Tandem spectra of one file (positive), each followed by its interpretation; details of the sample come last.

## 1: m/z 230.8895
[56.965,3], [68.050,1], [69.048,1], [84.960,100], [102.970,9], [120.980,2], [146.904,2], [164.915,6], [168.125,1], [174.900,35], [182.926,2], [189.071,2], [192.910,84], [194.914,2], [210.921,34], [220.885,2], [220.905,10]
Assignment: Likely inorganic or metal-containing ion. Elutes at 0.1 min.

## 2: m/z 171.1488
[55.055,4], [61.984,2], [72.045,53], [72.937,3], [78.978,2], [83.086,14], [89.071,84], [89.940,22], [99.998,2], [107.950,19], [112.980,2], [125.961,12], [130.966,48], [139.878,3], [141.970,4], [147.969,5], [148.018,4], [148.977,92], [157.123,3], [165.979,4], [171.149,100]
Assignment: Ion formula probably C9H19N2O+. Elutes at 0.1 min.

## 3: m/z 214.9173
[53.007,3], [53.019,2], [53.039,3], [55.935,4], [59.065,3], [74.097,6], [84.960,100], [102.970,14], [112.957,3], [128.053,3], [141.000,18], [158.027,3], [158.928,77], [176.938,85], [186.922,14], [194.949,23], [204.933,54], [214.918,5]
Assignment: Likely inorganic or metal-containing ion. Elutes at 0.1 min.

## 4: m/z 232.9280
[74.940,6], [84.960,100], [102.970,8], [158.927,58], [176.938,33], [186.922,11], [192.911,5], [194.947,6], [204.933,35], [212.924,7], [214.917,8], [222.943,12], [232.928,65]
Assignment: Likely inorganic or metal-containing ion. Elutes at 0.2 min.

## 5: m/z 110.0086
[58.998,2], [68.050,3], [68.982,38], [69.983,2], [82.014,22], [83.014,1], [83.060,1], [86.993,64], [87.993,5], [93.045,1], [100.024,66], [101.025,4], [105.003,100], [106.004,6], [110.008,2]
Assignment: Reads as magnesium adduct ion (MgC3H4NO2+). Elutes at 0.2 min.

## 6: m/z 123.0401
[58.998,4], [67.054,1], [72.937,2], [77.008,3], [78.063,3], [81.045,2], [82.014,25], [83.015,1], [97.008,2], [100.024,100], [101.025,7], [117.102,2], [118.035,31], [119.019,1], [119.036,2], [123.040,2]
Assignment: Reads as magnesium adduct ion (MgC4H7N2O+). Elutes at 0.2 min.

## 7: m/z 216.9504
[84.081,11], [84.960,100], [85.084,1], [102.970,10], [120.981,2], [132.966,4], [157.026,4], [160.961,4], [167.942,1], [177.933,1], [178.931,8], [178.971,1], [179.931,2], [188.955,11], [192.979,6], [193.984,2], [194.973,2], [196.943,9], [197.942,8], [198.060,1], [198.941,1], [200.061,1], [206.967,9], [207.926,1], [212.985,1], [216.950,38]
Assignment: Likely inorganic or metal-containing ion. Elutes at 0.2 min.

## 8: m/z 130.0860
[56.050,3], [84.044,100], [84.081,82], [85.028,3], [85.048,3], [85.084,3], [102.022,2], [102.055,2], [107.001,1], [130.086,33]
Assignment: [M+H]+ of C6H11NO2; best candidate, uncertain: Pipecolic acid, O=C(O)C1CCCCN1. Class: Carboxylic acids and derivatives. Elutes at 0.2 min.
Ranked candidates for C6H11NO2 [M+H]+: Pipecolic acid, O=C(O)C1CCCCN1 (70%); other (30%)
Peak assignments: 84.044 C4H6NO+ loss of C2H6O; 84.081 C5H10N+ loss of CH2O2; 130.086 C6H12NO2+ precursor

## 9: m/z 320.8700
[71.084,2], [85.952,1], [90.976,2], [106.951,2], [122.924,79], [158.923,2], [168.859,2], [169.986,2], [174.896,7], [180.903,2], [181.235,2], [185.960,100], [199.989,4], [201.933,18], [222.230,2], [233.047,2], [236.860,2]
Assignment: Likely inorganic or metal-containing ion. Elutes at 0.2 min.

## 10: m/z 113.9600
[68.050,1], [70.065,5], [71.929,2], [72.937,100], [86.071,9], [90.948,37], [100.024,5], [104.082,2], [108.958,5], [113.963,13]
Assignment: Likely inorganic or metal-containing ion. Elutes at 0.2 min.

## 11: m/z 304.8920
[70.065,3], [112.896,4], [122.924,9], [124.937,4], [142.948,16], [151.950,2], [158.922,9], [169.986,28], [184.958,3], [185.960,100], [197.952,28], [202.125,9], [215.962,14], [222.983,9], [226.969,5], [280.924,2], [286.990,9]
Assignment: Likely inorganic or metal-containing ion. Elutes at 0.2 min.

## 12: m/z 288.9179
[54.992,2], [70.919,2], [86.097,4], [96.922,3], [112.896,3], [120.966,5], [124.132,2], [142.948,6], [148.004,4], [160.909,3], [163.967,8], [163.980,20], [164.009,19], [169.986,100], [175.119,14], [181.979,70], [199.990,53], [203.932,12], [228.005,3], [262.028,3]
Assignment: Likely inorganic or metal-containing ion. Elutes at 0.2 min.

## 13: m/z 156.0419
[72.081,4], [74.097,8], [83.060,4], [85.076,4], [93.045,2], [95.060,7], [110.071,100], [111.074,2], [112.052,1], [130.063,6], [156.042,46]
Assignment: Likely inorganic or metal-containing ion. This scan alone may not settle the call. Elutes at 0.2 min.

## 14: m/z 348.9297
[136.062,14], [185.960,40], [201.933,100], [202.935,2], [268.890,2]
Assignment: Likely inorganic or metal-containing ion. Elutes at 0.3 min.

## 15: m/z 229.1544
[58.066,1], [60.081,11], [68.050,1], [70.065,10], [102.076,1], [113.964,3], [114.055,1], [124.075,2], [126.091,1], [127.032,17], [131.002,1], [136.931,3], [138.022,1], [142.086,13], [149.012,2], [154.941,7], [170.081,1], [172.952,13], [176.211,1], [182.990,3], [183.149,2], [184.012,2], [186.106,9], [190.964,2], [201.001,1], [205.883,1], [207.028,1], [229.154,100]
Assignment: The ion is C11H21N2O3+. This scan alone may not settle the call. Elutes at 0.3 min.

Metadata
Organism or sample type: Mus musculus
Instrument: Q Exactive
Preparation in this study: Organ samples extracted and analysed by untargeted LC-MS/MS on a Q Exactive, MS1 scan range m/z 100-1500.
Sex: female
Study: ABX 3D Mouse Plates 22-28
Accession: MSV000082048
